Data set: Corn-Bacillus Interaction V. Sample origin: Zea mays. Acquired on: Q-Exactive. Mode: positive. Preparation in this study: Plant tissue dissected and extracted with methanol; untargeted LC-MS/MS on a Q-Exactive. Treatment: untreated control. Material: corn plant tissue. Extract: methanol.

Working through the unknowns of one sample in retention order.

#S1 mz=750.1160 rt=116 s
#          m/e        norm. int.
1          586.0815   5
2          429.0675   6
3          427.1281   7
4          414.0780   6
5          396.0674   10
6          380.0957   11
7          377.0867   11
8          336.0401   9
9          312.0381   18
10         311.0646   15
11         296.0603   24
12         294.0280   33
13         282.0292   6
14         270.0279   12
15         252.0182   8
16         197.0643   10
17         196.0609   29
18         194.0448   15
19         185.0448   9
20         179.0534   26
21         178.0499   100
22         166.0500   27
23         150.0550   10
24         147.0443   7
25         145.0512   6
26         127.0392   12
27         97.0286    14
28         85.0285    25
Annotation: Fragments with one fitting formula: 127.0392 C6H7O3+, 97.0286 C5H5O2+, 85.0285 C4H5O2+. No confident formula. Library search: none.

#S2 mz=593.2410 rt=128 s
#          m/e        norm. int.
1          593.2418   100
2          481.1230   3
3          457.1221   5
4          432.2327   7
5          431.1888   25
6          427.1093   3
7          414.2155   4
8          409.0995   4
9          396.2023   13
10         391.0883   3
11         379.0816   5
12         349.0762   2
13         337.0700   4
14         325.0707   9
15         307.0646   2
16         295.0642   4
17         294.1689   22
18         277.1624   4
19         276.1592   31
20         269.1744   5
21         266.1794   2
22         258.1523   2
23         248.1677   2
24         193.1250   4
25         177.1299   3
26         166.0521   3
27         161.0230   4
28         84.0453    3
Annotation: Losses from the precursor: C6H10O5 to 431.1888. No confident formula. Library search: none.

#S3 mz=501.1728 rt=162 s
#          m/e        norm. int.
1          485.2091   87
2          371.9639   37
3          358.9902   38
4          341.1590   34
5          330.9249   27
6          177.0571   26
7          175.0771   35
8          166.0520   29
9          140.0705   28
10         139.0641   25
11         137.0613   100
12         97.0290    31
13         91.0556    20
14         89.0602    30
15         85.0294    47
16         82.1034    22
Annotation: Fragments with one fitting formula: 97.0290 C5H5O2+, 89.0602 C4H9O2+. Possible markers: 89.0602 (polyethylene glycol unit). No confident formula. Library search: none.
